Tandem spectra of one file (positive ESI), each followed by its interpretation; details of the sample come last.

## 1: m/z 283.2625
mid (5-25%): [153.130, 205.196, 95.085 [C7H11+ loss of C11H24O2], 167.143 [C11H19O+ loss of C7H16O], 111.115, 105.069 [C8H9+ loss of C10H26O2], 195.172, 265.253 [C18H33O+ loss of H2O], 83.085 [C6H11+], 108.091, 177.163, 81.072, 191.177, 83.050 [C5H7O+], 123.116 [C9H15+ loss of C9H20O2]]
high (25-60%): [93.070 [C7H9+ loss of C11H26O2], 109.099, 125.095 [C8H13O+ loss of C10H22O], 149.135, 111.082, 91.054 [C7H7+ loss of C11H28O2], 163.147, 97.099, 139.110, 97.064 [C6H9O+ loss of C12H26O]]
top (>60%): [135.116 [C10H15+ loss of C8H20O2], 121.101 [C9H13+ loss of C9H22O2], 107.084 [C8H11+ loss of C10H24O2]]
ID: C18H35O2+; most likely C18H34O2 as [M+H]+. No structure assigned. (p = 0.86). Eluted at 423 s.

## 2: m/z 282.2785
mid (5-25%): [205.193 [C15H25+ loss of C3H11NO], 177.160, 125.097, 265.252 [C18H33O+ loss of NH3], 81.070 [C6H9+], 98.068, 142.124, 142.157, 149.131 [C11H17+ loss of C7H19NO], 238.252 [C16H32N+ loss of C2H4O], 111.115, 181.159 [C12H21O+ loss of C6H15N], 122.106]
high (25-60%): [111.081 [C7H11O+ loss of C11H25N], 97.063, 107.085 [C8H11+ loss of C10H25NO], 93.069 [C7H9+ loss of C11H27NO], 282.279 [C18H36NO+ (precursor)], 95.084, 114.090 [C6H12NO+ loss of C12H24], 100.078, 247.239, 223.202]
top (>60%): [121.101 [C9H13+ loss of C9H23NO], 240.269 [C16H34N+ loss of C2H2O], 109.100 [C8H13+ loss of C10H23NO], 97.100 [C7H13+ loss of C11H23NO], 135.116 [C10H15+ loss of C8H21NO]]
ID: C18H36NO+; most likely C18H35NO as [M+H]+. No structure assigned. (p = 0.80). Eluted at 473 s.

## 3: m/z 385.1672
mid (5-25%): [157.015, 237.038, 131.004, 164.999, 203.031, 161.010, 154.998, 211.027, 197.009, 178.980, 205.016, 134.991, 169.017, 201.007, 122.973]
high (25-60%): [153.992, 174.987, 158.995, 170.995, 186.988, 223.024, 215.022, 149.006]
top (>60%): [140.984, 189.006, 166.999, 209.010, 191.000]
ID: Reads as metal adduct ion. (p = 0.65). Eluted at 467 s.

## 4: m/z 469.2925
low (<5%): [182.094, 156.012, 125.139, 229.047, 252.271, 155.067, 454.248, 157.016, 157.100, 133.979, 95.091, 107.092, 137.061, 205.028, 121.103, 364.258]
mid (5-25%): [183.104, 173.019, 197.117 [C11H17O3+]]
high (25-60%): [98.983 [H4O4P+]]
top (>60%): [155.010 [C3H8O5P+]]
ID: A weak lead: LPG O-16:1, C22H45O8P, [M+H]+. (p = 0.66). Eluted at 422 s.

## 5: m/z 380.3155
mid (5-25%): [109.101 [C8H13+], 263.238, 119.084 [C9H11+], 133.102 [C10H13+], 161.134, 91.053, 147.118, 245.224, 118.115, 163.146, 105.069 [C8H9+], 79.082, 153.134, 100.075 [C5H10NO+], 107.087, 113.022, 79.054 [C6H7+], 186.044, 134.991, 177.086, 251.021, 149.133, 173.125, 160.126, 121.119, 127.115]
high (25-60%): [95.085 [C7H11+]]
top (>60%): [118.086 [C5H12NO2+]]
ID: A weak lead: FA 18:2 amide of valine, C23H41NO3, [M+H]+. A better scan would help confirm this. (p = 0.59). Eluted at 463 s.

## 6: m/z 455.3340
low (<5%): [183.102 [C10H15O3+], 363.282, 364.287, 182.096, 184.107, 171.123, 211.131]
mid (5-25%): [115.037 [C3H8NaO3+]]
top (>60%): [455.335 [C24H48NaO6+ (precursor)]]
ID: Ion formula probably C24H48NaO6+. (p = 0.72). Eluted at 429 s.

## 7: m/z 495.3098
low (<5%): [355.702, 241.188, 135.114, 184.118, 483.254, 156.014, 211.037 [C6H12O6P+], 229.045, 199.146, 121.102, 228.133, 218.116, 116.995, 95.083]
mid (5-25%): [212.137, 136.073, 173.020 [C3H10O6P+], 210.127, 93.073, 482.249, 198.120, 165.054 [C9H9O3+], 109.102, 157.100 [C12H13+]]
high (25-60%): [197.117 [C11H17O3+], 98.984 [H4O4P+]]
top (>60%): [155.009 [C3H8O5P+], 211.133 [C12H19O3+]]
ID: A weak lead: LPG O-18:2, C24H47O8P, [M+H]+. (p = 0.60). Eluted at 433 s.

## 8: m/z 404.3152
high (25-60%): [269.226 [C20H29+ loss of C5H13NO3], 185.131 [C14H17+], 143.084 [C11H11+], 171.115, 117.069 [C9H9+], 402.297, 145.101 [C11H13+], 121.100 [C9H13+], 404.314 [C25H42NO3+ (precursor)], 245.225 [C18H29+ loss of C7H13NO3], 189.164 [C14H21+], 135.119, 386.297, 287.235 [C20H31O+ loss of C5H11NO2], 93.071, 95.086 [C7H11+]]
top (>60%): [133.101 [C10H13+], 118.085 [C5H12NO2+], 105.070 [C8H9+], 120.081, 129.070 [C10H9+], 119.085 [C9H11+], 203.179 [C15H23+], 157.100 [C12H13+], 91.052, 147.116 [C11H15+], 131.087, 194.081 [C10H12NO3+]]
ID: [M+H]+ of C25H41NO3; probably Phe-C16:0, CCCCCCCCCCCCCCCC(=O)NC(Cc1ccccc1)C(=O)O or a near isomer. (p = 0.76). Eluted at 463 s.
Possible structures for C25H41NO3 [M+H]+ (probability): Phe-C16:0, CCCCCCCCCCCCCCCC(=O)NC(Cc1ccccc1)C(=O)O 0.14; other 0.86

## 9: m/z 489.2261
mid (5-25%): [105.071, 184.104, 197.081 [C10H13O4+], 196.106, 341.287, 210.127, 182.092 [C10H14O3+•], 269.139 [C14H21O5+], 355.694, 147.116 [C11H15+], 157.101 [C12H13+], 482.259, 194.098, 117.069 [C9H9+], 235.094, 472.355, 159.119, 393.309, 216.054, 355.215, 188.154, 115.054 [C9H7+], 135.077]
high (25-60%): [183.101 [C10H15O3+], 487.341, 197.118, 195.100 [C11H15O3+]]
top (>60%): [211.133 [C12H19O3+]]
ID: Ion formula probably C30H33O6+. This ion alone may not settle the call. (p = 0.77). Eluted at 454 s.

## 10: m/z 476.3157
mid (5-25%): [145.097, 474.296, 166.087, 105.071, 362.208, 219.172 [C15H23O+], 344.191, 119.084, 157.101 [C12H13+], 121.086 [C5H13O3+], 170.103, 135.118, 131.084, 129.069 [C10H9+], 143.087, 107.084 [C8H11+], 207.069, 117.072, 91.052, 159.115, 357.283, 233.152 [C15H21O2+], 173.131 [C13H17+], 179.078]
high (25-60%): [361.205 [C24H27NO2+•], 133.101 [C10H13+]]
top (>60%): [120.079, 343.192 [C24H25NO+•]]
ID: A weak lead: FA 22:6 amide of phenylalanine, C31H41NO3, [M+H]+. (p = 0.52). Eluted at 472 s.

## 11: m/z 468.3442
low (<5%): [448.318, 173.021 [C3H10O6P+], 124.013, 197.119, 142.031, 161.128, 425.305, 121.062, 296.326]
mid (5-25%): [312.327 [C20H42NO+ loss of C3H9O5P], 155.010 [C3H8O5P+], 313.328, 392.291 [C20H43NO4P+ loss of C3H8O2], 98.984 [H4O4P+], 466.335]
high (25-60%): [295.319]
top (>60%): [294.315 [C20H40N+ loss of C3H11O6P]]
ID: Likely the lipid LPE O-18:0 (C23H50NO6P, [M+H]+). (p = 0.86). Eluted at 432 s.

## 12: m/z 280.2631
mid (5-25%): [121.100 [C9H13+ loss of C9H21NO], 100.075 [C5H10NO+ loss of C13H24], 245.226 [C18H29+ loss of H2O + NH3], 81.069 [C6H9+ loss of C12H25NO], 135.117 [C10H15+ loss of C8H19NO], 83.085 [C6H11+ loss of C12H23NO], 111.078, 137.131, 263.242, 97.065 [C6H9O+ loss of C12H25N], 97.100 [C7H13+ loss of C11H21NO], 109.064 [C7H9O+ loss of C11H25N], 198.185 [C12H24NO+ loss of C6H10], 114.091 [C6H12NO+ loss of C12H22], 96.092, 79.053 [C6H7+], 153.133, 117.070 [C9H9+ loss of C9H25NO], 226.902]
high (25-60%): [105.069 [C8H9+ loss of C10H25NO], 109.100 [C8H13+ loss of C10H21NO], 119.086 [C9H11+ loss of C9H23NO], 107.085 [C8H11+ loss of C10H23NO], 93.069 [C7H9+ loss of C11H25NO], 91.057, 133.100 [C10H13+ loss of C8H21NO], 147.117 [C11H15+ loss of C7H19NO]]
top (>60%): [95.085 [C7H11+ loss of C11H23NO]]
ID: Likely the lipid FA 18:2 amide (C18H33NO, [M+H]+). (p = 0.74). Eluted at 445 s.

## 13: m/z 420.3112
mid (5-25%): [182.082 [C9H12NO3+], 197.121, 119.048 [C8H7O+], 147.045 [C9H7O2+], 123.044 [C7H7O2+], 196.111 [C14H14N+], 235.096 [C13H15O4+ loss of C12H27N], 137.080, 124.046, 201.016, 91.052, 166.058, 205.047, 344.196, 119.123, 85.102, 241.208, 304.233, 129.977, 183.062, 183.096, 191.173, 255.174, 297.112, 93.068]
high (25-60%): [165.054 [C9H9O3+], 151.074 [C9H11O2+]]
top (>60%): [136.075 [C8H10NO+]]
ID: [M+H]+ of C25H41NO4; probably Tyr-C16:0, CCCCCCCCCCCCCCCC(=O)NC(Cc1ccc(O)cc1)C(=O)O or a near isomer. (p = 0.78). Eluted at 449 s.
Possible structures for C25H41NO4 [M+H]+ (probability): Tyr-C16:0, CCCCCCCCCCCCCCCC(=O)NC(Cc1ccc(O)cc1)C(=O)O 0.78; other 0.22

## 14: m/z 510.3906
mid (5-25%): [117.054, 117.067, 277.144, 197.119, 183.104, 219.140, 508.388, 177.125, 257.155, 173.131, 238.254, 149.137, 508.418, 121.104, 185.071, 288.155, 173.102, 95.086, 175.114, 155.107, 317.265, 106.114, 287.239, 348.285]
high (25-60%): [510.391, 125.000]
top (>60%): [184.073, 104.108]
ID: A weak lead: LPC O-18:0, C26H56NO6P, [M+H]+. Eluted at 448 s.

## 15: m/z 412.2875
low (<5%): [135.117 [C10H15+], 319.285, 121.103, 105.054, 107.076, 120.080, 137.130, 320.292, 106.047, 280.193, 151.152]
mid (5-25%): [318.277 [C21H36NO+ loss of C2H6O2S], 95.087, 109.101 [C8H13+], 102.055 [C4H8NO2+], 365.288, 151.068, 290.244, 134.033, 133.102, 161.132 [C12H17+], 135.024, 123.115 [C9H15+], 177.163 [C13H21+]]
top (>60%): [133.032 [C5H9O2S+], 150.059 [C5H12NO2S+], 364.284 [C22H38NO3+ loss of CH4S], 104.053 [C4H10NS+]]
ID: A weak lead: FA 18:2 amide of methionine, C23H41NO3S, [M+H]+. (p = 0.59). Eluted at 459 s.

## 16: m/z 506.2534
low (<5%): [129.056, 106.073, 103.056, 111.045, 163.074, 145.102, 185.093]
mid (5-25%): [119.048 [C8H7O+], 121.065 [C8H9O+], 250.113]
high (25-60%): [249.111 [C14H17O4+]]
top (>60%): [105.070 [C8H9+]]
ID: Tentatively Cc1ccc(C2OCC(C3OC(c4ccc(C)cc4)OC4COC(c5ccc(C)cc5)OC43)O2)cc1 or a related isomer (C30H32O6, [M+NH4]+). (p = 0.51). Eluted at 452 s.
Possible structures for C30H32O6 [M+NH4]+ (probability): Cc1ccc(C2OCC(C3OC(c4ccc(C)cc4)OC4COC(c5ccc(C)cc5)OC43)O2)cc1 0.19; other 0.81

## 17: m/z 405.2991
low (<5%): [206.129, 109.062, 325.200, 165.090, 145.101, 110.071, 111.117, 178.095, 96.089, 161.095, 298.134, 203.833, 192.111, 192.978, 143.094, 333.805, 220.168, 164.980, 353.966, 203.138, 205.118]
mid (5-25%): [191.107 [C12H15O2+], 152.078, 177.089, 211.133 [C12H19O3+ loss of C13H22O], 123.081, 150.067]
top (>60%): [151.074 [C9H11O2+]]
ID: Tentatively 11'-Carboxy-gamma-chromanol, Cc1c(O)cc2c(c1C)OC(C)(CCCC(C)CCCC(C)CCC(=O)O)CC2 or a related isomer (C25H40O4, [M+H]+). (p = 0.62). Eluted at 449 s.
Possible structures for C25H40O4 [M+H]+ (probability): 11'-Carboxy-gamma-chromanol, Cc1c(O)cc2c(c1C)OC(C)(CCCC(C)CCCC(C)CCC(=O)O)CC2 0.62; other 0.38

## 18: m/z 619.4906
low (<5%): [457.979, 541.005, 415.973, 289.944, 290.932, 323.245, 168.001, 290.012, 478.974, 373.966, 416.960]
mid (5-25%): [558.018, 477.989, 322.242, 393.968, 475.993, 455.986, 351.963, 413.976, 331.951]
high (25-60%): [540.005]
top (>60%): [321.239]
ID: Composition C36H68NaO6+; not identified further. Much of the strong signal is not assigned to this ion. Eluted at 436 s.

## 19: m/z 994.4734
low (<5%): [119.051, 211.135, 263.090 [C14H15O5+], 247.093, 294.104, 129.055, 113.057, 171.080, 111.042, 193.082, 107.074, 371.176, 207.117, 217.085]
mid (5-25%): [250.118 [C14H18O4+•], 383.146 [C22H23O6+], 293.103, 491.232, 229.082, 106.074, 370.174, 185.095 [C13H13O+], 511.206 [C39H27O+]]
high (25-60%): [490.226 [C22H36NO11+], 369.171 [C25H23NO2+•]]
top (>60%): [489.227 [C30H33O6+], 105.070 [C8H9+], 249.111 [C14H17O4+]]
ID: C60H68NO12+; most likely C30H32O6 as [2M+NH4]+. No structure assigned. This ion alone may not settle the call. (p = 0.75). Eluted at 452 s.

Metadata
Source: Mus musculus
MS platform: impact
This injection: method: C18 RP-UHPLC, Bruker Maxis Impact, positive ESI; extract: methanol-water (1:1); health: healthy; material: caecum tissue
Data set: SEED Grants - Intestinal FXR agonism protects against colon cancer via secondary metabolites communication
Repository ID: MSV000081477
